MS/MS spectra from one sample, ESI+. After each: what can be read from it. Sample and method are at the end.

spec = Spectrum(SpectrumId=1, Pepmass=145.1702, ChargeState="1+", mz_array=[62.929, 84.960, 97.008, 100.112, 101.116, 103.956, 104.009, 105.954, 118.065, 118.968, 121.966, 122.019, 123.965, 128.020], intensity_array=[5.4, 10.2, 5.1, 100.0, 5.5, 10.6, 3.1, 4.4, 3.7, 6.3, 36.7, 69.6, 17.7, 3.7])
Ion C8H21N2+, likely [M+H]+ of C8H20N2; structure open. Some main peaks are unassigned, so the spectrum may be mixed. Observed at 0.1 min.

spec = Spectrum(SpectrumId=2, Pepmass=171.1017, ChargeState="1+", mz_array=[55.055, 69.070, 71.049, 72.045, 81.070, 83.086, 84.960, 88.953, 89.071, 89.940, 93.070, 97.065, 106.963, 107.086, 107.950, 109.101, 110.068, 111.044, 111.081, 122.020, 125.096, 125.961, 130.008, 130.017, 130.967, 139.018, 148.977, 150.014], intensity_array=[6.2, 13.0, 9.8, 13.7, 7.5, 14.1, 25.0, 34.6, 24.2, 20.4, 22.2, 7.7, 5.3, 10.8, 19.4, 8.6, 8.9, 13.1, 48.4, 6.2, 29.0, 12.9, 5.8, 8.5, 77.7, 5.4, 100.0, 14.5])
Ion C9H15O3+, likely [M+H]+ of C9H14O3; structure open. Some main peaks are unassigned, so the spectrum may be mixed. Observed at 2.5 min.

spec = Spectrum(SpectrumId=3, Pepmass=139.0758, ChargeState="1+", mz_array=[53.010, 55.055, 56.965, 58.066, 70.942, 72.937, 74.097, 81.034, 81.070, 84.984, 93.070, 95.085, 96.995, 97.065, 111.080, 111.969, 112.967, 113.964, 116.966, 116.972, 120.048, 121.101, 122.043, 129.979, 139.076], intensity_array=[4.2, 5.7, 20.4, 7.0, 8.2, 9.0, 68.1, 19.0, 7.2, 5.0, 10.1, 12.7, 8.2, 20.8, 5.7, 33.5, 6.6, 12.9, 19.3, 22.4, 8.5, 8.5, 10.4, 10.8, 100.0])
Best ion formula, uncertain: C8H11O2+. This spectrum alone may not be enough to confirm it. Some main peaks are unassigned, so the spectrum may be mixed. Observed at 2.7 min.

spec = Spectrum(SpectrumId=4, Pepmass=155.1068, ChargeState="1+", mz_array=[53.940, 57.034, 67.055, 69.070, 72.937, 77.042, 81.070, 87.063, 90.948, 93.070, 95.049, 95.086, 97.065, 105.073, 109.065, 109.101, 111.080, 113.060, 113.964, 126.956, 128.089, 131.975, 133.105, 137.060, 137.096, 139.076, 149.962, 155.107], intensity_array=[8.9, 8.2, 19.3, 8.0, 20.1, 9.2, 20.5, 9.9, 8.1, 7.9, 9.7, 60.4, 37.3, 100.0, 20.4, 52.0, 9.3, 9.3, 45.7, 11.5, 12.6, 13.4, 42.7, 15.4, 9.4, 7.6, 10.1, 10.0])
Ion C9H15O2+, likely [M+H]+ of C9H14O2; structure open. Some main peaks are unassigned, so the spectrum may be mixed. Observed at 2.9 min.

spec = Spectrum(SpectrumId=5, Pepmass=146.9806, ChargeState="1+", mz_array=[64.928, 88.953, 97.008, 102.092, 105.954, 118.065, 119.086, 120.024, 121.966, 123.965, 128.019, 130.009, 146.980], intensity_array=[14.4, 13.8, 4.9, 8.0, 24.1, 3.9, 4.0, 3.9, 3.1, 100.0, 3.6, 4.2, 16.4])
Reads as inorganic or metal-containing ion. Estimated probability 0.80. Observed at 2.9 min.

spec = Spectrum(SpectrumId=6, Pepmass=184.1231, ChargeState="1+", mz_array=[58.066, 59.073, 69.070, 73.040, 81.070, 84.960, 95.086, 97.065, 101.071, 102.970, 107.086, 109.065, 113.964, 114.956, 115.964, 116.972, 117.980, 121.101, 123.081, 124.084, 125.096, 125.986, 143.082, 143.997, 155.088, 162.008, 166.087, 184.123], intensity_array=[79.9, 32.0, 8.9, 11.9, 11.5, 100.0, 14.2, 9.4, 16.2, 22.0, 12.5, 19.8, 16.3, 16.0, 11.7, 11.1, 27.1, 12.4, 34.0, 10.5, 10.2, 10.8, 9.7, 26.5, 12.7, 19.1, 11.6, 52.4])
By mass alone: 121.101 C9H13+, 107.086 C8H11+. Observed at 3.1 min.

spec = Spectrum(SpectrumId=7, Pepmass=215.1280, ChargeState="1+", mz_array=[67.055, 69.070, 71.050, 80.948, 81.070, 83.086, 90.977, 93.070, 95.086, 97.065, 99.044, 101.060, 107.086, 109.101, 111.044, 111.081, 115.076, 121.101, 123.081, 124.084, 135.117, 137.097, 155.071, 181.086, 181.123, 199.098, 199.133, 215.127], intensity_array=[15.7, 15.8, 17.5, 99.2, 22.1, 10.9, 27.9, 12.1, 32.1, 100.0, 33.7, 15.8, 10.6, 18.5, 16.2, 15.0, 11.2, 36.6, 92.5, 11.2, 13.8, 11.1, 10.2, 12.6, 14.1, 11.4, 10.1, 11.9], ann=["C5H7+ loss of C6H12O4", "C5H9+ loss of C6H10O4", "C4H7O+ loss of C7H12O3", "", "C6H9+ loss of C5H10O4", "C6H11+ loss of C5H8O4", "", "C7H9+ loss of C4H10O4", "C7H11+ loss of C4H8O4", "C6H9O+ loss of C5H10O3", "C5H7O2+ loss of C6H12O2", "C5H9O2+ loss of C6H10O2", "C8H11+ loss of C3H8O4", "C8H13+ loss of C3H6O4", "C6H7O2+ loss of C5H12O2", "C7H11O+ loss of C4H8O3", "C6H11O2+ loss of C5H8O2", "C9H13+ loss of C2H6O4", "", "", "C10H15+ loss of CH4O4", "C9H13O+ loss of C2H6O3", "C8H11O3+ loss of C3H8O", "C10H13O3+ loss of CH6O", "", "C10H15O4+ loss of CH4", "", "C11H19O4+ (precursor)"])
Ion C11H19O4+, likely [M+H]+ of C11H18O4; structure open. Estimated probability 0.76. Observed at 3.3 min.

spec = Spectrum(SpectrumId=8, Pepmass=536.3292, ChargeState="1+", mz_array=[51.073, 87.044, 88.048, 89.060, 103.925, 113.060, 118.010, 128.954, 131.071, 133.086, 175.097, 441.837], intensity_array=[3.2, 100.0, 8.2, 35.4, 4.2, 16.7, 4.4, 4.3, 9.4, 14.0, 6.1, 4.9], ann=["", "C4H7O2+", "", "C4H9O2+", "", "C6H9O2+", "", "", "C6H11O3+", "C6H13O3+", "C8H15O4+", ""])
Ion C22H50NO13+, likely [M+NH4]+ of C22H46O13; structure open. Estimated probability 0.82. Observed at 3.3 min.

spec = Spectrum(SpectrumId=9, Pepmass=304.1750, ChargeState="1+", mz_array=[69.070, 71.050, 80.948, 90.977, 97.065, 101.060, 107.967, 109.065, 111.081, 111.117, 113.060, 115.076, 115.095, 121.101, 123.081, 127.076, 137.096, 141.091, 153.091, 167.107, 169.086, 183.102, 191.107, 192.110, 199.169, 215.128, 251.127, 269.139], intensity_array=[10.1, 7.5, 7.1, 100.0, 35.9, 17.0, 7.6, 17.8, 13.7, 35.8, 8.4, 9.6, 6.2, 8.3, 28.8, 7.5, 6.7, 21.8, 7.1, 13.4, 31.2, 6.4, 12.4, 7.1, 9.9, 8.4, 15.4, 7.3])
By mass alone: 141.091 C8H13O2+, 137.096 C9H13O+, 127.076 C7H11O2+, 121.101 C9H13+, 115.076 C6H11O2+, 113.060 C6H9O2+, 111.117 C8H15+, 111.081 C7H11O+, 109.065 C7H9O+, 101.060 C5H9O2+, 97.065 C6H9O+, 71.050 C4H7O+, 69.070 C5H9+. Observed at 3.3 min.

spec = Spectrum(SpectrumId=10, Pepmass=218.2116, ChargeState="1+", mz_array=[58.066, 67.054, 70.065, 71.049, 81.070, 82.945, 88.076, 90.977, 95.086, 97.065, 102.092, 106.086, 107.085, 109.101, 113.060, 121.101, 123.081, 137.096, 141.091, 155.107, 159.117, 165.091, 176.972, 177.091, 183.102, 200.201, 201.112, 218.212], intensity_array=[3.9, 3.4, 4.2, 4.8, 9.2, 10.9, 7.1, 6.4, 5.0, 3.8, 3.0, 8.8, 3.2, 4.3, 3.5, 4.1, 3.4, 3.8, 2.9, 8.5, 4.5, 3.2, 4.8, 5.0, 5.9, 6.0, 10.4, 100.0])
Best ion formula, uncertain: C12H28NO2+. Observed at 3.4 min.

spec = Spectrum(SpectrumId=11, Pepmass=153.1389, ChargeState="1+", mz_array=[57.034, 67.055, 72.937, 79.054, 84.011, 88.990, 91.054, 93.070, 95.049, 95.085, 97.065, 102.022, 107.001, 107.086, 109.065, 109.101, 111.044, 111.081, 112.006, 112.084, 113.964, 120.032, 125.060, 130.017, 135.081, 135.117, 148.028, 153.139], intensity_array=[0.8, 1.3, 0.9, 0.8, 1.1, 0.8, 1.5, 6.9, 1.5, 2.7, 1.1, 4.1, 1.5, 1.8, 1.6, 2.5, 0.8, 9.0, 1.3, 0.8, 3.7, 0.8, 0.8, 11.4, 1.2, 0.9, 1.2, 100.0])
Best ion formula, uncertain: C9H17N2+. This spectrum alone may not be enough to confirm it. Observed at 3.4 min.

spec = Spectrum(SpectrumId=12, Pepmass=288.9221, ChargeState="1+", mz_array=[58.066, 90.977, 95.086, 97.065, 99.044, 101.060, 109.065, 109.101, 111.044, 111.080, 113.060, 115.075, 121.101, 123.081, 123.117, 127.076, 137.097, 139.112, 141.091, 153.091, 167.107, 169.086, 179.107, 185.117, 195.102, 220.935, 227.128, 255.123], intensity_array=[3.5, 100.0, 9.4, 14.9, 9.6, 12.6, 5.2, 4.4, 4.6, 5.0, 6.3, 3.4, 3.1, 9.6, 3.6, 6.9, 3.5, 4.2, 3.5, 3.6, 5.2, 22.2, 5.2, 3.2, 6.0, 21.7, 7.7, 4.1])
Unknown. Observed at 3.4 min.

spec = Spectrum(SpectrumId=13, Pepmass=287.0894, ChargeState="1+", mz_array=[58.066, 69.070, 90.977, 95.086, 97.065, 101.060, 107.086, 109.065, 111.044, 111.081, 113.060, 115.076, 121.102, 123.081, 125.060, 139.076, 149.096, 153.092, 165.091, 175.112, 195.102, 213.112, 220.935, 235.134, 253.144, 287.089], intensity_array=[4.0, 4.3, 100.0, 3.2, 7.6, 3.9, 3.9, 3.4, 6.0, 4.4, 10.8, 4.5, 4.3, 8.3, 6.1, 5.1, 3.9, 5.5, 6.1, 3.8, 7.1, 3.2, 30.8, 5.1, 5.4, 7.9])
By mass alone: 153.092 C9H13O2+, 139.076 C8H11O2+, 125.060 C7H9O2+, 113.060 C6H9O2+, 111.044 C6H7O2+, 97.065 C6H9O+. Observed at 3.5 min.

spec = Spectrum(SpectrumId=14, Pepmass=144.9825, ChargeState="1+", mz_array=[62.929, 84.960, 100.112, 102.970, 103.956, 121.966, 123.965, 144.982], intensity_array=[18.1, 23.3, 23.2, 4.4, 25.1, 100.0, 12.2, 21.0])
Reads as inorganic or metal-containing ion. Estimated probability 0.80. Observed at 3.6 min.

spec = Spectrum(SpectrumId=15, Pepmass=311.1469, ChargeState="1+", mz_array=[54.060, 58.066, 73.029, 89.060, 90.977, 95.086, 95.094, 97.065, 101.060, 107.086, 112.843, 113.060, 119.050, 123.042, 123.081, 134.964, 138.065, 149.023, 181.084, 184.808, 207.065, 223.093, 237.110, 242.133, 251.126, 253.086, 253.143, 311.147], intensity_array=[7.1, 7.1, 7.4, 6.2, 8.9, 8.7, 6.3, 12.3, 7.2, 13.5, 6.1, 7.3, 8.1, 32.1, 13.4, 7.1, 7.5, 10.3, 27.7, 6.6, 7.5, 6.9, 13.8, 7.1, 9.0, 8.1, 8.1, 100.0], ann=["", "", "C3H5O2+", "C4H9O2+", "", "C7H11+", "", "C6H9O+", "C5H9O2+", "C8H11+", "", "C6H9O2+ loss of C8H15NaO4", "C8H7O+ loss of C6H17NaO5", "C5H8NaO2+ loss of C9H16O4", "", "", "", "C8H5O3+ loss of C6H19NaO3", "C8H14NaO3+ loss of C6H10O3", "", "", "C10H16NaO4+ loss of C4H8O2", "C11H18NaO4+ loss of C3H6O2", "", "C12H20NaO4+ loss of C2H4O2", "", "", "C14H24NaO6+ (precursor)"])
Best ion formula, uncertain: C14H24NaO6+. Estimated probability 0.79. Observed at 3.6 min.

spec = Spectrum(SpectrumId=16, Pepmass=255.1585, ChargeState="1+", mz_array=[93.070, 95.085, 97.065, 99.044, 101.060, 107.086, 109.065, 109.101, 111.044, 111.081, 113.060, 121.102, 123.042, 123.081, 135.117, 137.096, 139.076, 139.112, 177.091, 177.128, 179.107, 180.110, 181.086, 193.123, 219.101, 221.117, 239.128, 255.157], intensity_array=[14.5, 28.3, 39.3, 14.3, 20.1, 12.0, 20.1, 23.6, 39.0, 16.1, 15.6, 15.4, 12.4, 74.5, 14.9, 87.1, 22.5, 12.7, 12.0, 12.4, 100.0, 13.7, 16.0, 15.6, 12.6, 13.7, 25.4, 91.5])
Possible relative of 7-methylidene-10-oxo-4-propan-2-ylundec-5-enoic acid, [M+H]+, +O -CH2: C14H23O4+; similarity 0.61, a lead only. Formula candidates: C14H23O4+ (score 0.50, explains 100%). Mass differences fit C6H10O4 to 109.101. By mass alone: 139.112 C9H15O+, 139.076 C8H11O2+, 137.096 C9H13O+, 135.117 C10H15+, 121.102 C9H13+, 113.060 C6H9O2+, 111.081 C7H11O+, 111.044 C6H7O2+, 109.101 C8H13+, 109.065 C7H9O+, 107.086 C8H11+, 101.060 C5H9O2+, 99.044 C5H7O2+, 97.065 C6H9O+, 95.085 C7H11+, 93.070 C7H9+. Observed at 3.6 min.

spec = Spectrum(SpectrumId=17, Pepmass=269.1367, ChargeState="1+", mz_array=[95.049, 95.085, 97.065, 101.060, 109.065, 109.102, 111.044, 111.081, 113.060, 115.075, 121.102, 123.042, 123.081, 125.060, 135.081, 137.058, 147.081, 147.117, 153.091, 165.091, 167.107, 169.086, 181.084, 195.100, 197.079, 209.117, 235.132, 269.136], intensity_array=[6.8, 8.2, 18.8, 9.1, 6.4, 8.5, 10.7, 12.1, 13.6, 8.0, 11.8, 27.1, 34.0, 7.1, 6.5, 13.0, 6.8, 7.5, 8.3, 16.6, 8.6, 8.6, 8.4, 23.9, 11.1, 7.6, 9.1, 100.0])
Mass differences fit C2H4O2 to 209.117. By mass alone: 147.117 C11H15+, 135.081 C9H11O+, 125.060 C7H9O2+, 115.075 C6H11O2+, 113.060 C6H9O2+, 111.081 C7H11O+, 111.044 C6H7O2+, 109.102 C8H13+, 109.065 C7H9O+, 101.060 C5H9O2+, 97.065 C6H9O+, 95.085 C7H11+, 95.049 C6H7O+. Observed at 3.7 min.

spec = Spectrum(SpectrumId=18, Pepmass=329.1573, ChargeState="1+", mz_array=[80.023, 80.948, 90.977, 91.891, 95.047, 95.086, 97.065, 111.081, 121.102, 123.042, 123.081, 125.021, 125.060, 125.097, 137.058, 139.076, 149.023, 153.091, 181.084, 183.063, 197.079, 207.065, 207.885, 232.106, 255.120, 295.118, 295.155, 329.157], intensity_array=[6.5, 5.9, 12.0, 9.2, 10.5, 6.4, 9.6, 9.2, 7.2, 39.6, 18.5, 8.0, 7.0, 6.1, 26.8, 7.0, 43.6, 5.2, 23.0, 25.7, 23.5, 6.9, 5.1, 5.8, 40.6, 11.3, 6.3, 100.0], ann=["", "", "", "", "C4H8NaO+", "C7H11+", "C6H9O+", "C7H11O+", "C9H13+", "C5H8NaO2+", "", "C4H6NaO3+", "C7H9O2+", "C8H13O+", "C6H10NaO2+ loss of C8H16O5", "C8H11O2+ loss of C6H15NaO5", "C8H5O3+ loss of C6H21NaO4", "C9H13O2+ loss of C5H13NaO5", "C8H14NaO3+ loss of C6H12O4", "C7H12NaO4+ loss of C7H14O3", "C8H14NaO4+ loss of C6H12O3", "", "", "", "C11H20NaO5+ loss of C3H6O2", "", "", "C14H26NaO7+ (precursor)"])
Ion C14H26NaO7+, likely [M+Na]+ of C14H26O7; structure open. Estimated probability 0.75. Observed at 3.7 min.

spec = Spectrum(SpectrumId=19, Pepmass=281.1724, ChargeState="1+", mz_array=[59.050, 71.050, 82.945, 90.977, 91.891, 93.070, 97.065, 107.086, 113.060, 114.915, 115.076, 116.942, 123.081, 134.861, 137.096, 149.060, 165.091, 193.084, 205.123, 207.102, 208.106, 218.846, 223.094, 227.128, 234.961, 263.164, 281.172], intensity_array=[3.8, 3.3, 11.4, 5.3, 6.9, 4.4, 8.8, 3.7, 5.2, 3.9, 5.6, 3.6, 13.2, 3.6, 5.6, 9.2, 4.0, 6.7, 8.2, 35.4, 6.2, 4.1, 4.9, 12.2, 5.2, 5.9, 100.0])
Best ion formula, uncertain: C14H26NaO4+. Observed at 3.8 min.

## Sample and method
Instrument: Q Exactive
Run type: blank
Study: Nicotine Feeding Response Metabolomics
MassIVE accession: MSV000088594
